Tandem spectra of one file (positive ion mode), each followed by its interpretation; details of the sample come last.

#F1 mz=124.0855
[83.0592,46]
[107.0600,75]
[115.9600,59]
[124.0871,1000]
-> Composition C6H10N3+; not identified further. This scan alone may not settle the call. (p = 0.91). Eluted at 8.6 min.

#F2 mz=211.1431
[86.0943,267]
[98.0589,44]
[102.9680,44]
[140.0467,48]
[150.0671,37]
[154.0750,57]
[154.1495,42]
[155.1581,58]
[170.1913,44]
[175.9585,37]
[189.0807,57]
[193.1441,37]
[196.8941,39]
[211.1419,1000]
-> C11H19N2O2+; most likely C11H18N2O2 as [M+H]+. No structure assigned. Eluted at 6.3 min.

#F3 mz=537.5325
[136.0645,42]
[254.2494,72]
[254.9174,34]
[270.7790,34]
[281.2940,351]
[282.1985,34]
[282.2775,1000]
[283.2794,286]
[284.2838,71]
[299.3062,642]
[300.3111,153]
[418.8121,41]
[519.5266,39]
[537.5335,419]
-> [M+H]+ of C34H68N2O2; a weak lead is N-[2-(hexadecanoylamino)ethyl]hexadecanamide, CCCCCCCCCCCCCCCC(=O)NCCNC(=O)CCCCCCCCCCCCCCC or something close to it. This scan alone may not settle the call. (p = 0.63). Eluted at 7.5 min.
Structure candidates for C34H68N2O2 [M+H]+, most likely first: N-[2-(hexadecanoylamino)ethyl]hexadecanamide, CCCCCCCCCCCCCCCC(=O)NCCNC(=O)CCCCCCCCCCCCCCC 0.63; other 0.37

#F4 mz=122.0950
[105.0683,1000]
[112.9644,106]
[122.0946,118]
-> Best ion formula, uncertain: C8H12N+. This scan alone may not settle the call. (p = 0.89). Eluted at 6.9 min.

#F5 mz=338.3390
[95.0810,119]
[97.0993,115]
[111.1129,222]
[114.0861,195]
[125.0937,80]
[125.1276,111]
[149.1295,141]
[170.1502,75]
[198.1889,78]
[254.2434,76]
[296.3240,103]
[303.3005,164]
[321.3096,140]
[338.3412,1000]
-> Composition C22H44NO+; not identified further. This scan alone may not settle the call. Eluted at 7.8 min.

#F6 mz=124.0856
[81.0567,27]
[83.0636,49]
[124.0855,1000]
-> Best ion formula, uncertain: C6H10N3+. This scan alone may not settle the call. Eluted at 8.8 min.

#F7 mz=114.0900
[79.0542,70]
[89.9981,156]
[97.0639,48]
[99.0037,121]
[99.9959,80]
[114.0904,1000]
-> Best ion formula, uncertain: C6H12NO+. This scan alone may not settle the call. Eluted at 8.4 min.

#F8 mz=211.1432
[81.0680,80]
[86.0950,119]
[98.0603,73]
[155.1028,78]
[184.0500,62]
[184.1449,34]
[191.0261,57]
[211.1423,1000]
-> C11H19N2O2+; most likely C11H18N2O2 as [M+H]+. No structure assigned. Eluted at 7.4 min.

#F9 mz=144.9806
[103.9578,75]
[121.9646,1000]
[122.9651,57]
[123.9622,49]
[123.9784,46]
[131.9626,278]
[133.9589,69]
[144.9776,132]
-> Reads as inorganic or metal-containing ion. (p = 0.80). Eluted at 8.6 min.

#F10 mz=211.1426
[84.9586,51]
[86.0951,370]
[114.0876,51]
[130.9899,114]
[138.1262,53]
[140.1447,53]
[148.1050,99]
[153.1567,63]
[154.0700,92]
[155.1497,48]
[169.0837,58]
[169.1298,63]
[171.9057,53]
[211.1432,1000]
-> C11H19N2O2+; most likely C11H18N2O2 as [M+H]+. No structure assigned. Eluted at 6.3 min.

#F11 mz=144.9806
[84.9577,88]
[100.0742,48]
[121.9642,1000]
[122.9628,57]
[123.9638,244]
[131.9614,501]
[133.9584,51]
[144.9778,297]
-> Reads as inorganic or metal-containing ion. (p = 0.80). Eluted at 9.2 min.

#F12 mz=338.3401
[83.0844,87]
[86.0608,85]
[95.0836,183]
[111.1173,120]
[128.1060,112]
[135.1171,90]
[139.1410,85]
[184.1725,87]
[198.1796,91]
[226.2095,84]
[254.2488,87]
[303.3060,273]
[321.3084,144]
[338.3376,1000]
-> Composition C22H44NO+; not identified further. Eluted at 7.7 min.

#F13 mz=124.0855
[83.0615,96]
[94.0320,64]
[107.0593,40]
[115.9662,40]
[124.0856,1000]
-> Composition C6H10N3+; not identified further. This scan alone may not settle the call. Eluted at 8.9 min.

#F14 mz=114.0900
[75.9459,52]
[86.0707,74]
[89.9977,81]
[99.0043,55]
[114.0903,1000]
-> Composition C6H12NO+; not identified further. This scan alone may not settle the call. Eluted at 8.4 min.

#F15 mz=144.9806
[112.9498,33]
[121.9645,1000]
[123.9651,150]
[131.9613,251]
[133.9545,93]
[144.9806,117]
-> Reads as inorganic or metal-containing ion. (p = 0.80). Eluted at 8.6 min.

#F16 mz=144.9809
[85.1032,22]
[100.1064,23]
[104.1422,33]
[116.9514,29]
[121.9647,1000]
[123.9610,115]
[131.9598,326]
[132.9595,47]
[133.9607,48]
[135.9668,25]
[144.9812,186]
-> Reads as inorganic or metal-containing ion. (p = 0.80). Eluted at 9.2 min.

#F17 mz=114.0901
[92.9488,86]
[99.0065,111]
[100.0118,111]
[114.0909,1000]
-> Best ion formula, uncertain: C6H12NO+. Eluted at 8.3 min.

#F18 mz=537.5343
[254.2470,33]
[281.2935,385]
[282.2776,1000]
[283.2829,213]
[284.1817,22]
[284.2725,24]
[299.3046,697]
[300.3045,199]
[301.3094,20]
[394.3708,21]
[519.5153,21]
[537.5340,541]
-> [M+H]+ of C34H68N2O2; a weak lead is N-[2-(hexadecanoylamino)ethyl]hexadecanamide, CCCCCCCCCCCCCCCC(=O)NCCNC(=O)CCCCCCCCCCCCCCC or something close to it. (p = 0.67). Eluted at 7.5 min.
Structure candidates for C34H68N2O2 [M+H]+, most likely first: N-[2-(hexadecanoylamino)ethyl]hexadecanamide, CCCCCCCCCCCCCCCC(=O)NCCNC(=O)CCCCCCCCCCCCCCC 0.67; other 0.33

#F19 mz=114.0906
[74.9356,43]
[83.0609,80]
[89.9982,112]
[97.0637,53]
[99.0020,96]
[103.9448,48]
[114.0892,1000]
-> Best ion formula, uncertain: C6H12NO+. Eluted at 8.1 min.

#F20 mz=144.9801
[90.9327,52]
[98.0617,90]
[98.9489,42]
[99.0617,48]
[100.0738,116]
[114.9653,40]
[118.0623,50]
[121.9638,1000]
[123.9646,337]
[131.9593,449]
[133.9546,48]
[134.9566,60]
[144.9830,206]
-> Reads as inorganic or metal-containing ion. (p = 0.80). Eluted at 9.2 min.

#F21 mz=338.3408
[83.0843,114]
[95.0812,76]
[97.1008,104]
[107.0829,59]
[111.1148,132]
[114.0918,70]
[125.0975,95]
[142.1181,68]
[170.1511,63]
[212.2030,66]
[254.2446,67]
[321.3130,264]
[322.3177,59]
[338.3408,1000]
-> A weak lead: FA 22:1 amide, C22H43NO, [M+H]+. (p = 0.53). Eluted at 7.7 min.

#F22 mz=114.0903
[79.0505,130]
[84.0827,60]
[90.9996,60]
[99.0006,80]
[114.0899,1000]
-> Composition C6H12NO+; not identified further. This scan alone may not settle the call. Eluted at 9.0 min.

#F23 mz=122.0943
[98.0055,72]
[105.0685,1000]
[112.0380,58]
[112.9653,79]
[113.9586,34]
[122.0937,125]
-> Precursor loses NH3 to 105.0685. Fragments with one fitting formula: 105.0685 C8H9+. Eluted at 6.4 min.

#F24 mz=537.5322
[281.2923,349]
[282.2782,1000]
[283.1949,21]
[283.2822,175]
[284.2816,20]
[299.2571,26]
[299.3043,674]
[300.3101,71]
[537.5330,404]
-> [M+H]+ of C34H68N2O2; a weak lead is N-[2-(hexadecanoylamino)ethyl]hexadecanamide, CCCCCCCCCCCCCCCC(=O)NCCNC(=O)CCCCCCCCCCCCCCC or something close to it. Class: Fatty Acyls. (p = 0.67). Eluted at 7.5 min.
Structure candidates for C34H68N2O2 [M+H]+, most likely first: N-[2-(hexadecanoylamino)ethyl]hexadecanamide, CCCCCCCCCCCCCCCC(=O)NCCNC(=O)CCCCCCCCCCCCCCC 0.67; other 0.33

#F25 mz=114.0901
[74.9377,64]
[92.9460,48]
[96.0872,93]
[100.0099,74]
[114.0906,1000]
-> Best ion formula, uncertain: C6H12NO+. This scan alone may not settle the call. Eluted at 8.2 min.

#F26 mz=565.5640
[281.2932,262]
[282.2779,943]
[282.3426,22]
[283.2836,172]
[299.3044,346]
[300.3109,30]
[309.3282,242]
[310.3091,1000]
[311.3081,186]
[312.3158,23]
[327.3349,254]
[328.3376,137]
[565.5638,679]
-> [M+H]+ of C36H72N2O2; probably N-[2-(hexadecanoylamino)ethyl]octadecanamide, CCCCCCCCCCCCCCCCCC(=O)NCCNC(=O)CCCCCCCCCCCCCCC or a near isomer. (p = 0.73). Eluted at 9.5 min.
Structure candidates for C36H72N2O2 [M+H]+, most likely first: N-[2-(hexadecanoylamino)ethyl]octadecanamide, CCCCCCCCCCCCCCCCCC(=O)NCCNC(=O)CCCCCCCCCCCCCCC 0.73; other 0.27

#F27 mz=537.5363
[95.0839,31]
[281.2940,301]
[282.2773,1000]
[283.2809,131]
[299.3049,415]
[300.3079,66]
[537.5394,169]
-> [M+H]+ of C34H68N2O2; a weak lead is N-[2-(hexadecanoylamino)ethyl]hexadecanamide, CCCCCCCCCCCCCCCC(=O)NCCNC(=O)CCCCCCCCCCCCCCC or something close to it. (p = 0.68). Eluted at 7.5 min.
Structure candidates for C34H68N2O2 [M+H]+, most likely first: N-[2-(hexadecanoylamino)ethyl]hexadecanamide, CCCCCCCCCCCCCCCC(=O)NCCNC(=O)CCCCCCCCCCCCCCC 0.68; other 0.32

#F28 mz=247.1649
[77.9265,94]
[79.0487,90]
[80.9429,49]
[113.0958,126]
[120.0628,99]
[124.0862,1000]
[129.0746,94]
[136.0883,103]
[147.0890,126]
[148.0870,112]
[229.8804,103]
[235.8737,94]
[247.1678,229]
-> Best ion formula, uncertain: C12H19N6+. This scan alone may not settle the call. (p = 0.89). Eluted at 9.4 min.

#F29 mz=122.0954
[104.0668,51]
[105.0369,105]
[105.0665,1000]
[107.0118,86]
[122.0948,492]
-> Composition C8H12N+; not identified further. This scan alone may not settle the call. Eluted at 6.3 min.

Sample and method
Mass spectrometer: maXis
Study design: Culture supernatant extracts of human microbiome project bacterial isolates were profiled by LC-MS. Isolates were grown aerobically or anaerobically in different media (BHI, RCM, TSB), with blanks and QC included.
Run type: blank
Method: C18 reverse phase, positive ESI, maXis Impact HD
Data set: HMP cultures full set
Tags: bacteria, cultures, gut
Accession: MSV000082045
